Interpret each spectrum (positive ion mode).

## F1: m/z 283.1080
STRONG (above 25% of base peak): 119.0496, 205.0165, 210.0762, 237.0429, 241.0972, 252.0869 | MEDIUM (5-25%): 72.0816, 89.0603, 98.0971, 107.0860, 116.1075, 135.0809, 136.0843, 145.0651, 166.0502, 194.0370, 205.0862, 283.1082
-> C16H15N2O3+; most likely C16H14N2O3 as [M+H]+. No structure assigned. A better scan would help confirm this. Elutes at 1.9 min.
Peaks: 107.0860 C8H11+; 119.0496 C8H7O+; 135.0809 C9H11O+; 145.0651 C10H9O+; 166.0502 C8H8NO3+; 205.0862 C12H13O3+; 241.0972 C14H13N2O2+; 283.1082 precursor

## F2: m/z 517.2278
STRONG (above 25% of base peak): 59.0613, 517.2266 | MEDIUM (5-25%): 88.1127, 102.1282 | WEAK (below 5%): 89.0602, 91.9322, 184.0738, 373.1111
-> Fragments with one fitting formula: 102.1282 C6H16N+, 88.1127 C5H14N+, 59.0613 C2H7N2+. Formula: undetermined. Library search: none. Elutes at 1.9 min.

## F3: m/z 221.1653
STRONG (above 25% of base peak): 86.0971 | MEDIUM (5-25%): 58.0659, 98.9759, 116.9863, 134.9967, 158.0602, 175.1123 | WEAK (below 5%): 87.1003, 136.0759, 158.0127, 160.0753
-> [M+H]+ of C13H20N2O, probably prilocaine, CCCNC(C)C(=O)Nc1ccccc1C. Class: Carboxylic acids and derivatives. Elutes at 1.9 min.
Peaks: 58.0659 C3H8N+; 86.0971 C5H12N+ (*C(C)NCCC); 175.1123 C12H15O+
Ranked candidates for C13H20N2O [M+H]+: prilocaine, CCCNC(C)C(=O)Nc1ccccc1C, p=0.83; 2-(diethylamino)-N-(2-methylphenyl)acetamide, CCN(CC)CC(=O)Nc1ccccc1C, p=0.05; not listed, p=0.12

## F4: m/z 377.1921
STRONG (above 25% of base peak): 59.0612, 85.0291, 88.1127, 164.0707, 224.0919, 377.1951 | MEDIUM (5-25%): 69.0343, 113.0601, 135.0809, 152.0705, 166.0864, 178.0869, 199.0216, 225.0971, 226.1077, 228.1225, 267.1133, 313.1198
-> Best ion formula, uncertain: C16H29N2O8+. This spectrum alone may not be enough to confirm it. Elutes at 1.9 min.
Peaks: 59.0612 C2H7N2+; 69.0343 C4H5O+; 85.0291 C4H5O2+; 88.1127 C5H14N+; 113.0601 C6H9O2+; 135.0809 C9H11O+; 152.0705 C8H10NO2+; 164.0707 C9H10NO2+; 166.0864 C9H12NO2+; 178.0869 C10H12NO2+; 199.0216 C3H7N2O8+; 226.1077 C11H16NO4+; 228.1225 C11H18NO4+; 377.1951 precursor

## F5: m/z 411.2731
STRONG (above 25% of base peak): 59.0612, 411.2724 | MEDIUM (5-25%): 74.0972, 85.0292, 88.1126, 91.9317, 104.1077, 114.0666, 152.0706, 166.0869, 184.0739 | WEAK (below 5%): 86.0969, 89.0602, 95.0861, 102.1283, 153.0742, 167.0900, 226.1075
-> Best ion formula, uncertain: C22H36N4NaO2+. Another ion of the same compound would help confirm this. Elutes at 1.9 min.
Peaks: 59.0612 C2H7N2+; 74.0972 C4H12N+; 85.0292 C4H5O2+; 86.0969 C5H12N+; 88.1126 C5H14N+; 102.1283 C6H16N+; 104.1077 C5H14NO+; 114.0666 C4H8N3O+; 152.0706 C8H10NO2+; 153.0742 C4H10N4NaO+; 166.0869 C9H12NO2+; 167.0900 C5H12N4NaO+; 411.2724 precursor

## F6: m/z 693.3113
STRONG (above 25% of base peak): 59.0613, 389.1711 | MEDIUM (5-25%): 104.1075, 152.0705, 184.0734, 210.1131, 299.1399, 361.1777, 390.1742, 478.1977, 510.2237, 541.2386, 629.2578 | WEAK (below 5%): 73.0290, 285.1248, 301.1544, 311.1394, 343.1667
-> Fragments with one fitting formula: 104.1075 C5H14NO+, 59.0613 C2H7N2+. Formula: undetermined. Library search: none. Elutes at 1.9 min.

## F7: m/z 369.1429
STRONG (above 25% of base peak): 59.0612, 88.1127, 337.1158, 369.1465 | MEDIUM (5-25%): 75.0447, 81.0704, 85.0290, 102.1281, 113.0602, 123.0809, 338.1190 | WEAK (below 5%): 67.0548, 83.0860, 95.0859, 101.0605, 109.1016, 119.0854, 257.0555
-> C18H22N2NaO5+; most likely C18H22N2O5 as [M+Na]+. No structure assigned. Another ion of the same compound would help confirm this. Elutes at 1.9 min.
Peaks: 59.0612 C2H7N2+; 67.0548 C5H7+; 75.0447 C3H7O2+; 81.0704 C6H9+; 83.0860 C6H11+; 85.0290 C4H5O2+; 88.1127 C5H14N+; 95.0859 C7H11+; 102.1281 C6H16N+; 109.1016 C8H13+; 113.0602 C6H9O2+; 123.0809 C8H11O+; 337.1158 C17H18N2NaO4+; 369.1465 precursor

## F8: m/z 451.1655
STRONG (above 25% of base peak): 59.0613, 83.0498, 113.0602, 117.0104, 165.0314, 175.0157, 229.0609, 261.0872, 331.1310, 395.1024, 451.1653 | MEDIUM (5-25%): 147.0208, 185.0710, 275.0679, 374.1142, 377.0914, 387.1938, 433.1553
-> Losses from the precursor: H2O to 433.1553, C4H8 to 395.1024. Fragments with one fitting formula: 59.0613 C2H7N2+. Tentative formulas, best first: C21H28N2O7P+ 0.10. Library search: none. Elutes at 1.9 min.

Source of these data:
Species: Homo sapiens
Instrument: Q-Exactive
Preparation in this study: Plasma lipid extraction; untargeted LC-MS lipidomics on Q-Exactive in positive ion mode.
Method: positive mode LC-MS, Q-Exactive
Material: plasma
Clinical group: early-stage lung cancer
Dataset: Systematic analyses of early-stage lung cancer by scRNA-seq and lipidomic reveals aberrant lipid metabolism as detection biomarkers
